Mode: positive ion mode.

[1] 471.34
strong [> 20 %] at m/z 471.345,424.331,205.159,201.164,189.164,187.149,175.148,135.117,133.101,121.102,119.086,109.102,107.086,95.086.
Low-mass fragments fit 119.086 C9H11+, 109.102 C8H13+, 107.086 C8H11+, 95.086 C7H11+. No confident formula. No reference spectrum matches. Retention time: 6.2 min.

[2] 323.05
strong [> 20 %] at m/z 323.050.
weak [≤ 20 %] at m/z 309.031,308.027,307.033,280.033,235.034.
No confident formula. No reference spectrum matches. Retention time: 6.2 min.

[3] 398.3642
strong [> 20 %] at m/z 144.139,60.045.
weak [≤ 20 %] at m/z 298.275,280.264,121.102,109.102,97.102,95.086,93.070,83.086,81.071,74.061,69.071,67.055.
Low-mass fragments fit 109.102 C8H13+, 97.102 C7H13+, 95.086 C7H11+, 93.070 C7H9+, 83.086 C6H11+, 81.071 C6H9+, 74.061 C3H8NO+, 69.071 C5H9+, 67.055 C5H7+, 60.045 C2H6NO+. No confident formula. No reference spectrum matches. Retention time: 6.2 min.

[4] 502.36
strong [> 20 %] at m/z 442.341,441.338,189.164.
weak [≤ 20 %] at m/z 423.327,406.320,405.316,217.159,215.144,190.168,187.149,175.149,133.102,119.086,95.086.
Best ion formula, uncertain: C31H49O5+. What was isolated is the M+1 isotope of that ion. Retention time: 6.2 min.

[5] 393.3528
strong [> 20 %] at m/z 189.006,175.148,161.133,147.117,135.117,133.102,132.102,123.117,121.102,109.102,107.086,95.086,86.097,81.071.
Low-mass fragments fit 161.133 C12H17+, 109.102 C8H13+, 107.086 C8H11+, 95.086 C7H11+, 86.097 C5H12N+, 81.071 C6H9+. Often a marker: 86.097 (leucine or isoleucine immonium); isomers are possible. No confident formula. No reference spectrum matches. Retention time: 6.2 min.

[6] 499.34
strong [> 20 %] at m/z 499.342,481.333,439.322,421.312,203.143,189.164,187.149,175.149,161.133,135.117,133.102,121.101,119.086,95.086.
Low-mass fragments fit 161.133 C12H17+, 119.086 C9H11+, 95.086 C7H11+. No confident formula. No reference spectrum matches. Retention time: 6.2 min.

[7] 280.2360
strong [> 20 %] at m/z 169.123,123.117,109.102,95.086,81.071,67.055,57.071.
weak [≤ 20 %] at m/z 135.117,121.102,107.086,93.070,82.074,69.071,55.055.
The ion is C18H31O2+. Likely class: Fatty Acyls. What was isolated is the M+1 isotope of that ion. Retention time: 6.2 min.

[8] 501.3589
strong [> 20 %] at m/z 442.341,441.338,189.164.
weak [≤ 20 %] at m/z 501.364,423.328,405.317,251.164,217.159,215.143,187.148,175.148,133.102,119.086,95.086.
Low-mass fragments fit 119.086 C9H11+, 95.086 C7H11+. No confident formula. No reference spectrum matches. Retention time: 6.2 min.

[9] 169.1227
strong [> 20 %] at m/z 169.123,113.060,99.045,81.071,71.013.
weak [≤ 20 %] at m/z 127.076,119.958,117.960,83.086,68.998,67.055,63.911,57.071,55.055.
Low-mass fragments fit 83.086 C6H11+, 81.071 C6H9+, 71.013 C3H3O2+, 67.055 C5H7+, 57.071 C4H9+, 55.055 C4H7+. No confident formula. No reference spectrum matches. Retention time: 6.2 min.

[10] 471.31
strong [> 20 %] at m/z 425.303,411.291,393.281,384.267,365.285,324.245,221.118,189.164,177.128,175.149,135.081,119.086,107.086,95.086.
Low-mass fragments fit 119.086 C9H11+, 107.086 C8H11+, 95.086 C7H11+. No confident formula. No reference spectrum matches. Retention time: 6.2 min.

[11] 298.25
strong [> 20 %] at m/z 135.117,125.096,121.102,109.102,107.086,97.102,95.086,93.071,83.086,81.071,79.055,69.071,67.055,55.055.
Low-mass fragments fit 109.102 C8H13+, 107.086 C8H11+, 97.102 C7H13+, 95.086 C7H11+, 93.071 C7H9+, 83.086 C6H11+, 81.071 C6H9+, 79.055 C6H7+, 69.071 C5H9+, 67.055 C5H7+, 55.055 C4H7+. No confident formula. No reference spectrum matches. Retention time: 6.3 min.

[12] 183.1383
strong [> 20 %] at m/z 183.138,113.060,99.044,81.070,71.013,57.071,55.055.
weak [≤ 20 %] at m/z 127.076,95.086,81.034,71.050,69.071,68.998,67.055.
Low-mass fragments fit 95.086 C7H11+, 81.070 C6H9+, 71.013 C3H3O2+, 69.071 C5H9+, 67.055 C5H7+, 57.071 C4H9+, 55.055 C4H7+. No confident formula. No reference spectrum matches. Retention time: 6.3 min.

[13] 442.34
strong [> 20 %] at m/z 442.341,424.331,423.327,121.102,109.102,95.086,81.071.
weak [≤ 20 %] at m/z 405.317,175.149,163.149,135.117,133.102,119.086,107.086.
The ion is C29H45O3+. What was isolated is the M+1 isotope of that ion. Retention time: 6.3 min.

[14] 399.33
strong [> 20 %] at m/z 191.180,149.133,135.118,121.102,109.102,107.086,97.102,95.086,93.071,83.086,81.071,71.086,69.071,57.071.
Low-mass fragments fit 149.133 C11H17+, 109.102 C8H13+, 107.086 C8H11+, 97.102 C7H13+, 95.086 C7H11+, 93.071 C7H9+, 83.086 C6H11+, 81.071 C6H9+, 71.086 C5H11+, 69.071 C5H9+, 57.071 C4H9+. No confident formula. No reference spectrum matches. Retention time: 6.3 min.

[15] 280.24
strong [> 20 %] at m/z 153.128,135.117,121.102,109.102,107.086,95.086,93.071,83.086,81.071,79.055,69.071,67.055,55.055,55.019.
Low-mass fragments fit 109.102 C8H13+, 107.086 C8H11+, 95.086 C7H11+, 93.071 C7H9+, 83.086 C6H11+, 81.071 C6H9+, 79.055 C6H7+, 69.071 C5H9+, 67.055 C5H7+, 55.055 C4H7+, 55.019 C3H3O+. No confident formula. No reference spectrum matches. Retention time: 6.3 min.

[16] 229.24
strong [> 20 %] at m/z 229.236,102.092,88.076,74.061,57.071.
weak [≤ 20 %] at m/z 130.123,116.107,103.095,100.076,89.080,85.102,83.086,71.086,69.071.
No confident formula. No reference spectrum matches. Retention time: 6.3 min.

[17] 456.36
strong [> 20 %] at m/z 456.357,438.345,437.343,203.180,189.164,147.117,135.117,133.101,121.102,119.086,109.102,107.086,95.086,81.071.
Low-mass fragments fit 119.086 C9H11+, 109.102 C8H13+, 107.086 C8H11+, 95.086 C7H11+, 81.071 C6H9+. No confident formula. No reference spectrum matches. Retention time: 6.3 min.

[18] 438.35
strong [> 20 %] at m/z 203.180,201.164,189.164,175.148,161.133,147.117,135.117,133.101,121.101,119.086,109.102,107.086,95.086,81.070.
Low-mass fragments fit 161.133 C12H17+, 119.086 C9H11+, 109.102 C8H13+, 107.086 C8H11+, 95.086 C7H11+, 81.070 C6H9+. No confident formula. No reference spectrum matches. Retention time: 6.3 min.

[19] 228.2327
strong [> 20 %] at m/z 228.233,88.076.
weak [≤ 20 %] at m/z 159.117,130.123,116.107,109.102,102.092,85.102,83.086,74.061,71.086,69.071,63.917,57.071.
Low-mass fragments fit 88.076 C4H10NO+, 85.102 C6H13+, 83.086 C6H11+, 74.061 C3H8NO+, 71.086 C5H11+, 69.071 C5H9+, 57.071 C4H9+. No confident formula. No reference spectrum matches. Retention time: 6.4 min.

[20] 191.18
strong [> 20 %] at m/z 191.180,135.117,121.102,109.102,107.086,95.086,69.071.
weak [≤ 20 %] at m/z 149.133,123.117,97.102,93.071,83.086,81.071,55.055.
Low-mass fragments fit 149.133 C11H17+, 109.102 C8H13+, 107.086 C8H11+, 97.102 C7H13+, 95.086 C7H11+, 93.071 C7H9+, 83.086 C6H11+, 81.071 C6H9+, 69.071 C5H9+, 55.055 C4H7+. No confident formula. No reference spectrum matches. Retention time: 6.4 min.

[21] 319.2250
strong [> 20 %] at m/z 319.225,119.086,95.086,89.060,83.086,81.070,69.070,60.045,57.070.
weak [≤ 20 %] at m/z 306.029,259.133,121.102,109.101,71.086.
Low-mass fragments fit 119.086 C9H11+, 95.086 C7H11+, 89.060 C4H9O2+, 83.086 C6H11+, 81.070 C6H9+, 71.086 C5H11+, 69.070 C5H9+, 60.045 C2H6NO+, 57.070 C4H9+. Often a marker: 89.060 (polyethylene glycol unit); isomers are possible. No confident formula. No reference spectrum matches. Retention time: 6.4 min.

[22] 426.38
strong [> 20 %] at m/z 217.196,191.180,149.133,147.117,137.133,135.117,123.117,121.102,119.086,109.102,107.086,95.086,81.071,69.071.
Best ion formula, uncertain: C30H49O+. What was isolated is the M+1 isotope of that ion. Retention time: 6.4 min.

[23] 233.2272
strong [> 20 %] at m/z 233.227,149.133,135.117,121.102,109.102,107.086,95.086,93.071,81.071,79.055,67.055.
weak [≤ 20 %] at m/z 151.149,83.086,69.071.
Low-mass fragments fit 151.149 C11H19+, 149.133 C11H17+, 109.102 C8H13+, 107.086 C8H11+, 95.086 C7H11+, 93.071 C7H9+, 83.086 C6H11+, 81.071 C6H9+, 79.055 C6H7+, 69.071 C5H9+, 67.055 C5H7+. No confident formula. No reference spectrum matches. Retention time: 6.4 min.

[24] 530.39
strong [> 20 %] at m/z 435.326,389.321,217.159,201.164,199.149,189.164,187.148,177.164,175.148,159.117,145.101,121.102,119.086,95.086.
Low-mass fragments fit 119.086 C9H11+, 95.086 C7H11+. No confident formula. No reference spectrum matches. Retention time: 6.4 min.

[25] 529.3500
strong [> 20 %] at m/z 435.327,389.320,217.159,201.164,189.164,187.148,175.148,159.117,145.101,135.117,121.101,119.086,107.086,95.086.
Low-mass fragments fit 119.086 C9H11+, 107.086 C8H11+, 95.086 C7H11+. No confident formula. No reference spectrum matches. Retention time: 6.4 min.

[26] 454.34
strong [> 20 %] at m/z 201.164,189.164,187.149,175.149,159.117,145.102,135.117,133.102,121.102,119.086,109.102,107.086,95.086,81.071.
The ion is C30H45O3+. What was isolated is the M+1 isotope of that ion. Retention time: 6.5 min.

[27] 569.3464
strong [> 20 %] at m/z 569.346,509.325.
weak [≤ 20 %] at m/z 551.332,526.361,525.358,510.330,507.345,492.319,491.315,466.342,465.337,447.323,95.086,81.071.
Low-mass fragments fit 95.086 C7H11+. No confident formula. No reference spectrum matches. Retention time: 6.5 min.

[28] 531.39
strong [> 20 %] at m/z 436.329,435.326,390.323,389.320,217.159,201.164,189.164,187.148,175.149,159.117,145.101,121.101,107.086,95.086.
Low-mass fragments fit 107.086 C8H11+, 95.086 C7H11+. No confident formula. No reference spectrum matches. Retention time: 6.5 min.

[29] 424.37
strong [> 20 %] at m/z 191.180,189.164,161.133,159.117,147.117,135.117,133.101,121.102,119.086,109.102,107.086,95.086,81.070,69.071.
Low-mass fragments fit 161.133 C12H17+, 119.086 C9H11+, 109.102 C8H13+, 107.086 C8H11+, 95.086 C7H11+, 81.070 C6H9+, 69.071 C5H9+. No confident formula. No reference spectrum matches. Retention time: 6.5 min.

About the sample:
Organism or sample type: Euphorbiaceae
MS platform: Q-Exactive Plus
Preparation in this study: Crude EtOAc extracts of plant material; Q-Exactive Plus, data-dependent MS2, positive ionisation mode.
Material: plant crude extract
Setting: New Caledonia
Method: Q-Exactive Plus, ddMS2, positive mode
Extract: ethyl acetate
Data set: New Caledonian Euphorbiaceae part1
